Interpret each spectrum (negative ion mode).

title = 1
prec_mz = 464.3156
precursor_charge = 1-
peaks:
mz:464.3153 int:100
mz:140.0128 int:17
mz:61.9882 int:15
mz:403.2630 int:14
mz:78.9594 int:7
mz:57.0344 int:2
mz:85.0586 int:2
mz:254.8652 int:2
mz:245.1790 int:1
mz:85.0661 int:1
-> Fragments with one fitting formula: 85.0661 C5H9O-, 57.0344 C3H5O-. No formula scored well. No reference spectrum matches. RT 380 s. CE 30.

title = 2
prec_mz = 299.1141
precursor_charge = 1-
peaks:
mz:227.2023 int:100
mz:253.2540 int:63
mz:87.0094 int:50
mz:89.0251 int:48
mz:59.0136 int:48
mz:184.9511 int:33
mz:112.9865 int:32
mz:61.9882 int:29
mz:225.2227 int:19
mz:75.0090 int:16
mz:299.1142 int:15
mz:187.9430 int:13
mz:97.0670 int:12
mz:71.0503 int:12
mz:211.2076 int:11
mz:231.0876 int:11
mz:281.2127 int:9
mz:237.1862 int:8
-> Ion formula probably C14H19O7-. This spectrum alone may not be enough to confirm it. The spectrum may be mixed. RT 380 s. CE 30.

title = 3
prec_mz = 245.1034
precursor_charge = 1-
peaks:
mz:180.9902 int:100
mz:87.0094 int:93 C3H3O3-
mz:245.1033 int:49 C11H17O6- precursor
mz:59.0137 int:35 C2H3O2-
mz:185.0827 int:30 C9H13O4-
mz:183.1031 int:17 C10H15O3-
mz:143.0722 int:10 C7H11O3-
mz:201.1138 int:10 C10H17O4-
mz:57.0344 int:9 C3H5O-
mz:99.0461 int:8 C5H7O2-
mz:224.9963 int:5
mz:204.9900 int:4
mz:201.0774 int:4
mz:83.0507 int:4
mz:155.1085 int:3
mz:97.0667 int:3
mz:115.9217 int:3
mz:61.9882 int:3
-> Composition C11H17O6-; not identified further. Confidence 1.00. The spectrum may be mixed. RT 383 s. CE 30.

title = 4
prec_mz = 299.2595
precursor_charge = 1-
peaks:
mz:299.2596 int:100 C18H35O3- precursor
mz:227.2020 int:15 C14H27O2-
mz:253.2540 int:13 C17H33O-
mz:87.0093 int:11 C3H3O3-
mz:59.0137 int:9 C2H3O2-
mz:89.0251 int:9 C3H5O3-
mz:75.0090 int:7 C2H3O3-
mz:112.9867 int:7
mz:184.9513 int:7
mz:225.2229 int:6 C15H29O-
mz:187.9427 int:3
mz:71.0503 int:3 C4H7O-
mz:61.9882 int:3
mz:71.0140 int:2 C3H3O2-
mz:211.2076 int:2 C14H27O-
mz:97.0671 int:2
mz:281.2487 int:2 C18H33O2-
mz:57.0344 int:2 C3H5O-
-> Ion formula probably C18H35O3-. Confidence 0.76. The spectrum may be mixed. RT 383 s. CE 30.

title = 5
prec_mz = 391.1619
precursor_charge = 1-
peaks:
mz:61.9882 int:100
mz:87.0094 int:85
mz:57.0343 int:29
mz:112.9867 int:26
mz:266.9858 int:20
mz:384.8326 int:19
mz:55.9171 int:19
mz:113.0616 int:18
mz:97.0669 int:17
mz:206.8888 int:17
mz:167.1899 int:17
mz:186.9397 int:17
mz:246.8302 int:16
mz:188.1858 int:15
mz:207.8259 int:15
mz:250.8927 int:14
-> Fragments with one fitting formula: 113.0616 C6H9O2-, 87.0094 C3H3O3-, 57.0343 C3H5O-. Ranked ion formulas (unconfirmed): C18H23N4O6- 0.13. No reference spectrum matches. RT 385 s. CE 30.

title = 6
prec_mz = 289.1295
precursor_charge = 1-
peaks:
mz:87.0094 int:100 C3H3O3-
mz:97.0670 int:41 C6H9O-
mz:112.9867 int:34
mz:57.0344 int:30 C3H5O-
mz:185.0826 int:27 C9H13O4-
mz:59.0137 int:27 C2H3O2-
mz:101.0255 int:27 C4H5O3-
mz:289.1296 int:26 C13H21O7- precursor
mz:113.0617 int:19 C6H9O2-
mz:61.9883 int:13
mz:71.0140 int:12 C3H3O2-
mz:204.9898 int:12
mz:97.0306 int:11
mz:174.9568 int:11
mz:229.0723 int:11 C10H13O6-
mz:73.0296 int:11 C3H5O2-
mz:95.0512 int:10 C6H7O-
mz:99.0463 int:9
-> Ion formula probably C13H21O7-. Confidence 0.72. RT 389 s. CE 30.

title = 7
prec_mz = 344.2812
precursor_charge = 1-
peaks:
mz:87.0094 int:100 C3H3O3-
mz:61.9882 int:51
mz:280.9828 int:43
mz:112.9867 int:21
mz:272.9706 int:12
mz:115.9215 int:12
mz:59.0136 int:11 C2H3O2-
mz:89.0163 int:10
mz:68.9955 int:10
mz:74.9870 int:10
mz:73.0293 int:10 C3H5O2-
mz:248.1611 int:9
mz:58.0219 int:9
-> Ion formula probably C19H38NO4-. Confidence 0.77. RT 389 s. CE 30.

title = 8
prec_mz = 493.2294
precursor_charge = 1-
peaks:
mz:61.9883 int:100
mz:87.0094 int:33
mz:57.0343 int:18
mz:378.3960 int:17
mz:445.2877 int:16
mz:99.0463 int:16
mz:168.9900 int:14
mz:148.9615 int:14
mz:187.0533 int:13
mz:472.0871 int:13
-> Fragments with one fitting formula: 87.0094 C3H3O3-, 57.0343 C3H5O-. No formula scored well. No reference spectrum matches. RT 393 s. CE 30.

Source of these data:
Sample origin: Homo sapiens
Acquired on: Thermo Q Exactive Orbitrap
Sample: strain: MiaPaCa-2; extract: methanol/MTBE/water lipid extraction (upper MTBE phase); material: pancreatic cancer cells; chromatography: Reversed phase; Cadenza CD-C18 HPLC column (3.0 μm) 2.0 mm i.d. x 150 mm length (Imtakt, CD025)
Study: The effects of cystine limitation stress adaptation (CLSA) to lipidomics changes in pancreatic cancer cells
